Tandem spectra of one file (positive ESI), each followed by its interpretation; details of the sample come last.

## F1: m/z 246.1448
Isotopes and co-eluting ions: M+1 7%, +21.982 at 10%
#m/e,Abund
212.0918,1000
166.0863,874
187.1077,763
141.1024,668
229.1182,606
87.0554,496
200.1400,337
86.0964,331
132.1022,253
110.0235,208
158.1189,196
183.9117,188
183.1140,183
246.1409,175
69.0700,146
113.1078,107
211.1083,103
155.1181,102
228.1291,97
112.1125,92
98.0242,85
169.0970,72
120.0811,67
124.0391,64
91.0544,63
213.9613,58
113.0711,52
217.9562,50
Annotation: Ion C10H20N3O4+, likely [M+H]+ of C10H19N3O4; structure open. Likely class: Carboxylic acids and derivatives. Confidence 0.97. RT = 3.6 min Energy setting: 32.
Peak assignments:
  69.0700 C5H9+ (C5H11N3O4 lost)
  86.0964 C5H12N+ (C5H8N2O4 lost)
  87.0554 C3H7N2O+ (C7H13NO3 lost)
  91.0544 C7H7+ (C3H13N3O4 lost)
  98.0242 C4H4NO2+ (C6H16N2O2 lost)
  110.0235 C5H4NO2+ (C5H16N2O2 lost)
  112.1125 C7H14N+ (C3H6N2O4 lost)
  113.0711 C5H9N2O+ (C5H11NO3 lost)
  113.1078 C6H13N2+ (C4H7NO4 lost)
  120.0811 C8H10N+ (C2H10N2O4 lost)
  124.0391 C6H6NO2+ (C4H14N2O2 lost)
  132.1022 C6H14NO2+ (C4H6N2O2 lost)
  141.1024 C7H13N2O+ (C3H7NO3 lost)
  155.1181 C8H15N2O+ (C2H5NO3 lost)
  166.0863 C9H12NO2+ (CH8N2O2 lost)
  169.0970 C8H13N2O2+ (C2H7NO2 lost)
  187.1077 C8H15N2O3+ (C2H5NO lost)
  200.1400 C9H18N3O2+ (CH2O2 lost)
  211.1083 C10H15N2O3+ (H2O + NH3 lost)
  229.1182 C10H17N2O4+ (NH3 lost)
Chance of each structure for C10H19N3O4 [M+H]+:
  Asparaginyl-Isoleucine, CCC(C)C(NC(=O)C(N)CC(N)=O)C(=O)O (0.18)
  Asn-Leu, CC(C)CC(NC(=O)C(N)CC(N)=O)C(=O)O (0.04)
  none of these (0.78)

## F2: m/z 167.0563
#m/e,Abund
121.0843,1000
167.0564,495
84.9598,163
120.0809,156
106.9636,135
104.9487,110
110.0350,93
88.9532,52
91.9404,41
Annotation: The ion is C6H7N4O2+. A better scan would help confirm this. Some main peaks are unassigned, so the spectrum may be mixed. The spectrum may be mixed. RT = 3.6 min Energy setting: 32.

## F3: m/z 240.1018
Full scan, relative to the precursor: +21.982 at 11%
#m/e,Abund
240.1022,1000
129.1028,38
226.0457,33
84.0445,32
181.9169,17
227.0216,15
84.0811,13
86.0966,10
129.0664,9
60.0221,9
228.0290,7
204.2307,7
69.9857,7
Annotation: Small ions: 129.1028 C6H13N2O+, 86.0966 C5H12N+, 84.0811 C5H10N+. Often a marker: 86.0966 (leucine or isoleucine immonium), 84.0811 (lysine or pipecolate immonium); isomers are possible. RT = 3.6 min Energy setting: 32.

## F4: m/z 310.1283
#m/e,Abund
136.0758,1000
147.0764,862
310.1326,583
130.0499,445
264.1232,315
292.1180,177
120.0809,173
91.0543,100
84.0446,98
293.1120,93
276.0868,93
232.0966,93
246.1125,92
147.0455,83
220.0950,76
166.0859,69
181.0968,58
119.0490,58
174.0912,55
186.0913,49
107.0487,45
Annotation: Losses from the precursor: CH2O2 to 264.1232. Small ions: 147.0764 C5H11N2O3+, 136.0758 C8H10NO+, 130.0499 C5H8NO3+, 120.0809 C8H10N+, 91.0543 C7H7+, 84.0446 C4H6NO+. Often a marker: 136.0758 (tyrosine immonium), 120.0809 (phenylalanine immonium); isomers are possible. The spectrum may be mixed. RT = 3.6 min Energy setting: 32.

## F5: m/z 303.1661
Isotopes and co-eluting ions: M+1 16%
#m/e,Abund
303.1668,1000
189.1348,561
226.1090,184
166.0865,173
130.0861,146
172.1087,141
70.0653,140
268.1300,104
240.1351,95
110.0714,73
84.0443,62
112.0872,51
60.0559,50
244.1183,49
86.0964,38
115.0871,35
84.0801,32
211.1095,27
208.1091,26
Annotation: Losses from the precursor: H2O + NH3 to 268.1300. Small ions: 166.0865 C9H12NO2+, 130.0861 C6H12NO2+, 115.0871 C5H11N2O+, 112.0872 C5H10N3+, 110.0714 C5H8N3+, 86.0964 C5H12N+, 84.0443 C4H6NO+, 70.0653 C4H8N+. Often a marker: 70.0653 (proline immonium); isomers are possible. RT = 3.6 min Energy setting: 32.

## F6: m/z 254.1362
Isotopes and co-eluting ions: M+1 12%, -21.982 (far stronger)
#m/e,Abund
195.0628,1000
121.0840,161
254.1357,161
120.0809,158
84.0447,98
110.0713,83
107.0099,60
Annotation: Tentative composition C11H21NNaO4+. Confidence 0.67. RT = 3.7 min Energy setting: 32.
Peak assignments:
  84.0447 C4H6NO+ (C7H15NaO3 lost)
  107.0099 C4H4NaO2+ (C7H17NO2 lost)
  120.0809 C8H10N+ (C3H11NaO4 lost)
  195.0628 C8H12NaO4+ (C3H9N lost)
  254.1357 precursor

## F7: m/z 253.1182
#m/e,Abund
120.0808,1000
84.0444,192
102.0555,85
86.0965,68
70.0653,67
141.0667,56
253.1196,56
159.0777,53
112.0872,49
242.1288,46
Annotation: Tentatively H-Phe-Ser-OH, NC(Cc1ccccc1)C(=O)NC(CO)C(=O)O or a related isomer (C12H16N2O4, [M+H]+). Likely class: Carboxylic acids and derivatives. Confidence 0.68. The spectrum may be mixed. RT = 3.6 min Energy setting: 32.
Peak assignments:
  70.0653 C4H8N+ (C8H9NO4 lost)
  84.0444 C4H6NO+ (C8H11NO3 lost)
  86.0965 C5H12N+ (C7H5NO4 lost)
  102.0555 C4H8NO2+ (C8H9NO2 lost)
  120.0808 C8H10N+ (C4H7NO4 lost)
  141.0667 C6H9N2O2+ (C6H8O2 lost)
Chance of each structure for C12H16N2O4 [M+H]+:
  H-Phe-Ser-OH, NC(Cc1ccccc1)C(=O)NC(CO)C(=O)O (0.68)
  none of these (0.32)

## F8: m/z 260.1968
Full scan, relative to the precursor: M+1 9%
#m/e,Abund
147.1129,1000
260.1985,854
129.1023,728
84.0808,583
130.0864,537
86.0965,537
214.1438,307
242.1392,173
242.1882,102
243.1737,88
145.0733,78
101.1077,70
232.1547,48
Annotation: Ion C12H26N3O3+, likely [M+H]+ of C12H25N3O3; structure open. Likely class: Carboxylic acids and derivatives. Confidence 0.97. RT = 3.6 min Energy setting: 32.
Peak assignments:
  84.0808 C5H10N+ (C7H16N2O3 lost)
  86.0965 C5H12N+ (C7H14N2O3 lost)
  101.1077 C5H13N2+ (C7H13NO3 lost)
  129.1023 C6H13N2O+ (C6H13NO2 lost)
  130.0864 C6H12NO2+ (C6H14N2O lost)
  147.1129 C6H15N2O2+ (C6H11NO lost)
  214.1438 C11H20NO3+ (CH6N2 lost)
  260.1985 precursor
Chance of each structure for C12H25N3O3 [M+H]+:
  isoleucyl-lysine, CCC(C)C(N)C(=O)NC(CCCCN)C(=O)O (0.20)
  leucyllysine, CC(C)CC(N)C(=O)NC(CCCCN)C(=O)O (0.12)
  none of these (0.68)

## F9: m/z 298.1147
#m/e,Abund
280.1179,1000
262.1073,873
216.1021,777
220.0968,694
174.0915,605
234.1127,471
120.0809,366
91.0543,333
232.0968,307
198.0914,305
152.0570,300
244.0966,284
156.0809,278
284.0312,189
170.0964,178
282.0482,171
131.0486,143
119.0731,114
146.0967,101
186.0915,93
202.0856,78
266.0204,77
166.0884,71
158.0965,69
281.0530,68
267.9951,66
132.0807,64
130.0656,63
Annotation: The ion is C11H16N5O5+. A better scan would help confirm this. The spectrum may be mixed. RT = 3.7 min Energy setting: 32.

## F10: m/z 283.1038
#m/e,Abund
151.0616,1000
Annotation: Losses from the precursor: C5H8O4 to 151.0616. Small ions: 151.0616 C6H7N4O+. The spectrum may be mixed. RT = 3.6 min Energy setting: 32.

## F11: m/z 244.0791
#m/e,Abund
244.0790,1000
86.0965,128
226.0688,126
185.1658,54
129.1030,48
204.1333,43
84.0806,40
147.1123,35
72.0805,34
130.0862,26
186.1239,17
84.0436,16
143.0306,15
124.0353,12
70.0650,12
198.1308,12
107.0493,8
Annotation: Ion C8H15NNaO6+, likely [M+Na]+ of C8H15NO6; structure open. Likely class: Organooxygen compounds. A better scan would help confirm this. Confidence 0.93. The spectrum may be mixed. RT = 3.6 min Energy setting: 32.
Peak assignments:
  70.0650 C4H8N+ (C4H7NaO6 lost)
  72.0805 C4H10N+ (C4H5NaO6 lost)
  84.0436 C4H6NO+ (C4H9NaO5 lost)
  84.0806 C5H10N+ (C3H5NaO6 lost)
  86.0965 C5H12N+ (C3H3NaO6 lost)
  107.0493 C7H7O+ (CH8NNaO5 lost)
  130.0862 C6H12NO2+ (C2H3NaO4 lost)
  226.0688 C8H13NNaO5+ (H2O lost)
  244.0790 precursor
Chance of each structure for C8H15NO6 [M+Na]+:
  N-Acetyl-D-Mannosamine, CC(=O)NC(C=O)C(O)C(O)C(O)CO (0.30)
  N-acetylglucosamine, CC(=O)NC1C(O)OC(CO)C(O)C1O (0.07)
  none of these (0.63)

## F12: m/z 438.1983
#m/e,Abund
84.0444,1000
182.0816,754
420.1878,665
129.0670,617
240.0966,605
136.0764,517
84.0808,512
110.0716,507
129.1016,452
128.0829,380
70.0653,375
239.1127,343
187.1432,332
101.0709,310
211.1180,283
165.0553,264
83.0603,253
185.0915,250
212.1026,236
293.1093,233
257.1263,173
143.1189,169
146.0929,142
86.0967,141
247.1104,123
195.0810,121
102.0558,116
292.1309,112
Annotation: Tentatively NC(=O)CCC(N)C(=O)NC(CCC(N)=O)C(=O)NC(Cc1ccc(O)cc1)C(=O)O or a related isomer (C19H27N5O7, [M+H]+). Confidence 0.63. RT = 3.6 min Energy setting: 32.
Peak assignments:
  70.0653 C4H8N+
  83.0603 C4H7N2+
  84.0444 C4H6NO+
  84.0808 C5H10N+
  86.0967 C5H12N+
  101.0709 C4H9N2O+
  102.0558 C4H8NO2+
  110.0716 C5H8N3+
  128.0829 C5H10N3O+
  129.0670 C5H9N2O2+
  129.1016 C6H13N2O+
  136.0764 C8H10NO+
  143.1189 C7H15N2O+
  146.0929 C5H12N3O2+
  165.0553 C9H9O3+
  182.0816 C9H12NO3+
  185.0915 C8H13N2O3+
  195.0810 C14H11O+
  211.1180 C8H19O6+
  212.1026 C9H14N3O3+
  239.1127 C9H19O7+ (C10H9N5 lost)
  247.1104 C16H13N3+•
  257.1263 C12H19NO5+•
  292.1309 C16H20O5+•
  293.1093 C9H17N4O7+ (C10H11N lost)
  420.1878 C19H26N5O6+ (H2O lost)
Chance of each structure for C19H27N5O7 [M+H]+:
  NC(=O)CCC(N)C(=O)NC(CCC(N)=O)C(=O)NC(Cc1ccc(O)cc1)C(=O)O (0.63)
  none of these (0.37)

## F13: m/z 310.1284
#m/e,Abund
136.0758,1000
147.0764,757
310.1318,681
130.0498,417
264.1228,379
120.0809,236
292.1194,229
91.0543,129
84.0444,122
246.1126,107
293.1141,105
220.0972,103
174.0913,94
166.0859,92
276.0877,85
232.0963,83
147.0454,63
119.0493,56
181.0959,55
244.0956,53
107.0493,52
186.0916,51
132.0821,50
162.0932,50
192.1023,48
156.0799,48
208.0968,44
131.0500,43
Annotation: Losses from the precursor: CH2O2 to 264.1228. Small ions: 147.0764 C5H11N2O3+, 136.0758 C8H10NO+, 130.0498 C5H8NO3+, 120.0809 C8H10N+, 107.0493 C7H7O+, 91.0543 C7H7+, 84.0444 C4H6NO+. Often a marker: 136.0758 (tyrosine immonium), 120.0809 (phenylalanine immonium); isomers are possible. The spectrum may be mixed. RT = 3.7 min Energy setting: 32.

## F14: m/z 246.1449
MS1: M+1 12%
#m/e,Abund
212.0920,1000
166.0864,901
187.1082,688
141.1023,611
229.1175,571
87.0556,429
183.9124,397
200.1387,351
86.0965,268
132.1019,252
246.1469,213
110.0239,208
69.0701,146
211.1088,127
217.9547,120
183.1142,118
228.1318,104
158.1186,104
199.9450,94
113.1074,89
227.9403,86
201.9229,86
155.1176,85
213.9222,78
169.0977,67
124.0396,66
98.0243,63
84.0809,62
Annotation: Ion C10H20N3O4+, likely [M+H]+ of C10H19N3O4; structure open. Likely class: Carboxylic acids and derivatives. Confidence 0.97. RT = 3.7 min Energy setting: 32.
Peak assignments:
  69.0701 C5H9+ (C5H11N3O4 lost)
  84.0809 C5H10N+ (C5H10N2O4 lost)
  86.0965 C5H12N+ (C5H8N2O4 lost)
  87.0556 C3H7N2O+ (C7H13NO3 lost)
  98.0243 C4H4NO2+ (C6H16N2O2 lost)
  110.0239 C5H4NO2+ (C5H16N2O2 lost)
  113.1074 C6H13N2+ (C4H7NO4 lost)
  124.0396 C6H6NO2+ (C4H14N2O2 lost)
  132.1019 C6H14NO2+ (C4H6N2O2 lost)
  141.1023 C7H13N2O+ (C3H7NO3 lost)
  155.1176 C8H15N2O+ (C2H5NO3 lost)
  158.1186 C8H16NO2+ (C2H4N2O2 lost)
  166.0864 C9H12NO2+ (CH8N2O2 lost)
  169.0977 C8H13N2O2+ (C2H7NO2 lost)
  187.1082 C8H15N2O3+ (C2H5NO lost)
  200.1387 C9H18N3O2+ (CH2O2 lost)
  211.1088 C10H15N2O3+ (H2O + NH3 lost)
  246.1469 precursor
Chance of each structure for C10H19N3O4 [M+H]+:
  Asparaginyl-Isoleucine, CCC(C)C(NC(=O)C(N)CC(N)=O)C(=O)O (0.18)
  Asn-Leu, CC(C)CC(NC(=O)C(N)CC(N)=O)C(=O)O (0.04)
  none of these (0.78)

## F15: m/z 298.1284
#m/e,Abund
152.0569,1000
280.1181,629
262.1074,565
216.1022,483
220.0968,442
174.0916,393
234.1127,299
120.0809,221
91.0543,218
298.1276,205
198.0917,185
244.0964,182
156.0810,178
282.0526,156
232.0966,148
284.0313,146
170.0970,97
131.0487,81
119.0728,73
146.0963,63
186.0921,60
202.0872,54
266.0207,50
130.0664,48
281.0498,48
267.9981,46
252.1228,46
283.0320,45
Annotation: Ion C14H20NO6+, likely [M+H]+ of C14H19NO6; structure open. Likely class: Carboxylic acids and derivatives. Confidence 0.99. The spectrum may be mixed. RT = 3.7 min Energy setting: 32.
Peak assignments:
  91.0543 C7H7+
  120.0809 C8H10N+ (C6H10O6 lost)
  131.0487 C9H7O+ (C5H13NO5 lost)
  146.0963 C10H12N+ (C4H8O6 lost)
  156.0810 C11H10N+ (C3H10O6 lost)
  170.0970 C12H12N+ (C2H8O6 lost)
  174.0916 C11H12NO+ (C3H8O5 lost)
  186.0921 C12H12NO+ (C2H8O5 lost)
  198.0917 C13H12NO+ (CH8O5 lost)
  202.0872 C12H12NO2+ (C2H8O4 lost)
  216.1022 C13H14NO2+ (CH6O4 lost)
  220.0968 C12H14NO3+ (C2H6O3 lost)
  232.0966 C13H14NO3+ (CH6O3 lost)
  234.1127 C13H16NO3+ (CH2O2 + H2O lost)
  244.0964 C14H14NO3+ (3 H2O lost)
  252.1228 C13H18NO4+ (CH2O2 lost)
  262.1074 C14H16NO4+ (2 H2O lost)
  280.1181 C14H18NO5+ (H2O lost)
  298.1276 precursor
Chance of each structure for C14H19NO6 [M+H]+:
  O=C(O)C(Cc1ccccc1)NCC(=O)C(O)C(O)CO (0.09)
  O=CC(NC(Cc1ccccc1)C(=O)O)C(O)C(O)CO (in silico) (0.07)
  none of these (0.84)

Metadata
Source: Homo sapiens
Acquired on: Thermo Q Exactive HF-X Orbitrap
Study design: Pilot study testing the feasibility of untargeted metabolomics on human seminal plasma from a cohort on environmental effects on sperm and development. Samples are grouped by semen quality and live birth outcome, alongside NIST plasma reference material and pooled QC samples.
Material: seminal plasma
Clinical group: low semen quality
Birth outcome: Not-live birth
This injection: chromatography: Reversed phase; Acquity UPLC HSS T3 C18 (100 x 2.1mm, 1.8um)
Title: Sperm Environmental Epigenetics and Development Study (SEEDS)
